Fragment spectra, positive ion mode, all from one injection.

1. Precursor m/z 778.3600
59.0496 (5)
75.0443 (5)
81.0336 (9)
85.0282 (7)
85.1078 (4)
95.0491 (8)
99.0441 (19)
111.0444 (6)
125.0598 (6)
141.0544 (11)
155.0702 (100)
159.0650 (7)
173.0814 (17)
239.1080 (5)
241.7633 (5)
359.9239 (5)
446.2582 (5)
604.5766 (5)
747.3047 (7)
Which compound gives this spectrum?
Low-mass fragments fit 125.0598 C7H9O2+, 111.0444 C6H7O2+, 99.0441 C5H7O2+, 85.0282 C4H5O2+, 81.0336 C5H5O+. Eluted at 303 s.

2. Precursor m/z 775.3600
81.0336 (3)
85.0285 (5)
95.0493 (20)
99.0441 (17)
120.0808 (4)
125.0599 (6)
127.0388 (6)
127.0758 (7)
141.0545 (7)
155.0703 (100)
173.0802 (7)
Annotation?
Low-mass fragments fit 155.0703 C8H11O3+, 127.0758 C7H11O2+, 125.0599 C7H9O2+, 95.0493 C6H7O+. Eluted at 302 s.

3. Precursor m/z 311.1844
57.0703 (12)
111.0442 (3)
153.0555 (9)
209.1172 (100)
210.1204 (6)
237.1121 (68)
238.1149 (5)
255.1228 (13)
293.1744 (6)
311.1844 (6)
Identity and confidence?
Losses from the precursor: C4H8 to 255.1228. Peaks explained: 255.1228 C13H19O5+, 237.1121 C13H17O4+, 209.1172 C12H17O3+. Ion C17H27O5+, likely [M+H]+ of C17H26O5; structure open. Eluted at 306 s.

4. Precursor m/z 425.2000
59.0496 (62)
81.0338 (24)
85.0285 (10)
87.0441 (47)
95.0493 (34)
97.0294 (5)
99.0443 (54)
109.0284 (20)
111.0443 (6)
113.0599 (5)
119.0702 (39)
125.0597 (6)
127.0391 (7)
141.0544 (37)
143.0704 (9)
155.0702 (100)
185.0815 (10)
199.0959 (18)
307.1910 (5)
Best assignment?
Fragments: 155.0702 C8H11O3+, 141.0544 C7H9O3+, 119.0702 C5H11O3+, 99.0443 C5H7O2+, 87.0441 C4H7O2+, 59.0496 C3H7O+. Ion formula probably C18H33O11+. Eluted at 310 s.

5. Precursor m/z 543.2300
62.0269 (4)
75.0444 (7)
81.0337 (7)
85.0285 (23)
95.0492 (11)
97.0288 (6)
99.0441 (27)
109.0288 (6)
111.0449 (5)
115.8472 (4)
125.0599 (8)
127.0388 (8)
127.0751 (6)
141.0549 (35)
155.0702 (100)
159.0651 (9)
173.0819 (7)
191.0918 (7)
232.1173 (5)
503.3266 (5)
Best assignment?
Low-mass fragments fit 141.0549 C7H9O3+, 125.0599 C7H9O2+, 99.0441 C5H7O2+, 95.0492 C6H7O+, 85.0285 C4H5O2+. Eluted at 306 s.

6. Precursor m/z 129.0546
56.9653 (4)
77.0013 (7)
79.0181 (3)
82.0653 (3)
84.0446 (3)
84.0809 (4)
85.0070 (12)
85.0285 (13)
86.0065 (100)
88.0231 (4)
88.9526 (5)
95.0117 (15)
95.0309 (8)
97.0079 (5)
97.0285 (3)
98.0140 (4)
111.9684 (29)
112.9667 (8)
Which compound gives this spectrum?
Ion C6H9O3+, likely [M+H]+ of C6H8O3; structure open. Some main peaks are unassigned, so the spectrum may be mixed. Eluted at 314 s.

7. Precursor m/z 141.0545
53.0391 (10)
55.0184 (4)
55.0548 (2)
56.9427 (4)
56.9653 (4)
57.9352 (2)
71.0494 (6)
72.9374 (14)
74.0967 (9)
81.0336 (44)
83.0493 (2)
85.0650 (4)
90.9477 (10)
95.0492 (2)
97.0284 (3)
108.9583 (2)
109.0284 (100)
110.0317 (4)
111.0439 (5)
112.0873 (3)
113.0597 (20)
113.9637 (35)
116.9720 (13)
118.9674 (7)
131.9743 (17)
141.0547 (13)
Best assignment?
Losses from the precursor: CO to 113.0597, CH4O to 109.0284, C2H4O2 to 81.0336. Peaks explained: 109.0284 C6H5O2+, 81.0336 C5H5O+. Ion C7H9O3+, likely [M+H]+ of C7H8O3; structure open. Eluted at 302 s.

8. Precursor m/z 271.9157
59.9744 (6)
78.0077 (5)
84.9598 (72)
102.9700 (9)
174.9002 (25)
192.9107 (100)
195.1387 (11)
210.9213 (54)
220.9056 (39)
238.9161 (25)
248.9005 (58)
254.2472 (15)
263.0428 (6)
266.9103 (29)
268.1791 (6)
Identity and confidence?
Likely inorganic or metal-containing ion. Eluted at 313 s.

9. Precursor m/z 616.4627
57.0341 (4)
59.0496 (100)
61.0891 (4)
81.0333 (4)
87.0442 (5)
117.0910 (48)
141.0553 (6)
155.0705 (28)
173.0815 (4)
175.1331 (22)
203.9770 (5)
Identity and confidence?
[M+NH4]+ of C30H62O11, probably PPG (10), CC(O)COC(C)COC(C)COC(C)COC(C)COC(C)COC(C)COC(C)COC(C)COC(C)CO. Class: Organooxygen compounds. Eluted at 308 s.
Structure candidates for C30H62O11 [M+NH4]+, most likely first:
- PPG (10), CC(O)COC(C)COC(C)COC(C)COC(C)COC(C)COC(C)COC(C)COC(C)COC(C)CO, p=79%
- CC(O)COC(C)COC(C)COC(C)COC(C)COCC(C)OCC(C)OCC(C)OCC(C)OCC(C)O, p=6%
- none of these, p=15%

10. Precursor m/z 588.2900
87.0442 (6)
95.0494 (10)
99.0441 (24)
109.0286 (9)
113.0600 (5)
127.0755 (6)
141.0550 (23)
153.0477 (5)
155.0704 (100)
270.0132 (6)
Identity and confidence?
Ion formula probably C24H46NO15+. Eluted at 305 s.

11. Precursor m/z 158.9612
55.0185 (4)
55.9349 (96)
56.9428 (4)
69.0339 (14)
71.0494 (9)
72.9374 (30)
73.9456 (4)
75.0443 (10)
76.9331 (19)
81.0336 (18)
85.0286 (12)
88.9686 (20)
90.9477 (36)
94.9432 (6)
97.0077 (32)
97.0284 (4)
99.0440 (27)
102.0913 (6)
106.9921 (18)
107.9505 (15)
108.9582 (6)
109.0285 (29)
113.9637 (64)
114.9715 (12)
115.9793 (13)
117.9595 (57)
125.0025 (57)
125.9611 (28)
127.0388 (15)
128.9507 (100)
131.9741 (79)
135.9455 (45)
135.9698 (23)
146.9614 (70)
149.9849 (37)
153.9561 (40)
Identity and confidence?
Likely inorganic or metal-containing ion. Eluted at 315 s.

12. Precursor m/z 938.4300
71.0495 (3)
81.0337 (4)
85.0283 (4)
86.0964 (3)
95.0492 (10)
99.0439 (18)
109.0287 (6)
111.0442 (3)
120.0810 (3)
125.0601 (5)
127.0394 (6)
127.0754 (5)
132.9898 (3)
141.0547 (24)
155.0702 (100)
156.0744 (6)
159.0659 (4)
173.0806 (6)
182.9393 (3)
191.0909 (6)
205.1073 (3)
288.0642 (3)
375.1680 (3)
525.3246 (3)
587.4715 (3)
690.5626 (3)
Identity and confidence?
Low-mass fragments fit 141.0547 C7H9O3+, 127.0394 C6H7O3+, 125.0601 C7H9O2+, 109.0287 C6H5O2+, 95.0492 C6H7O+. Eluted at 310 s.

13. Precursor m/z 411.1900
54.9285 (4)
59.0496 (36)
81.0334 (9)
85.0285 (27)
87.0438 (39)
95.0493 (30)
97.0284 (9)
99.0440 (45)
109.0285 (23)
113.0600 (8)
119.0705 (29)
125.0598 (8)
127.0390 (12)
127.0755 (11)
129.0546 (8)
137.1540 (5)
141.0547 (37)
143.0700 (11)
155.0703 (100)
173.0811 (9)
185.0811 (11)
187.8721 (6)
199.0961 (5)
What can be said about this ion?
Low-mass fragments fit 155.0703 C8H11O3+, 141.0547 C7H9O3+, 95.0493 C6H7O+, 87.0438 C4H7O2+, 59.0496 C3H7O+. Candidate ion formulas, none certain: C23H27N2O5+, score 0.16. Eluted at 307 s.

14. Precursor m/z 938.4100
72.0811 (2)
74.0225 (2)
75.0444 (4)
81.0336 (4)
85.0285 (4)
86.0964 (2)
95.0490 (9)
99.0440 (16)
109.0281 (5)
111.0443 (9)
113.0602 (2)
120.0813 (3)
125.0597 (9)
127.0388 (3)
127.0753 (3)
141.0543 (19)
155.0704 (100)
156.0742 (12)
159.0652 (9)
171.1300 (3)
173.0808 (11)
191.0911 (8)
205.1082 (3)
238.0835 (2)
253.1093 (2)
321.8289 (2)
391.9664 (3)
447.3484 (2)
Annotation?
Low-mass fragments fit 155.0704 C8H11O3+, 111.0443 C6H7O2+. Eluted at 304 s.

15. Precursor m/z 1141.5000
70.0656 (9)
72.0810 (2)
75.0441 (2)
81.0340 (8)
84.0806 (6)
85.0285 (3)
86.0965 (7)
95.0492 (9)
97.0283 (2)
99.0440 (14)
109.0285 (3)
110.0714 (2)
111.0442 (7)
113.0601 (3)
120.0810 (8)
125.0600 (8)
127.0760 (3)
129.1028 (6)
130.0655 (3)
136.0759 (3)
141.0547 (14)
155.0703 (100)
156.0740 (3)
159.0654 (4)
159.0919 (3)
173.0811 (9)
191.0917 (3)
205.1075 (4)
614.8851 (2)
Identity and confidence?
Low-mass fragments fit 155.0703 C8H11O3+, 141.0547 C7H9O3+, 120.0810 C8H10N+, 95.0492 C6H7O+, 70.0656 C4H8N+. Eluted at 309 s.

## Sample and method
Sample origin: Homo sapiens
Instrument: Q Exactive
Preparation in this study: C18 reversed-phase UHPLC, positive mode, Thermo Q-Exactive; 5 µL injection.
Study design: Human samples (likely saliva cortisol series) collected at several times of day and profiled by untargeted LC-MS as part of a SEED project. The design supports comparing collection time points within the same subject.
Time: 16:00
Method: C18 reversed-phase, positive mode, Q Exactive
Title: SEED - - part 1 Jan 2018
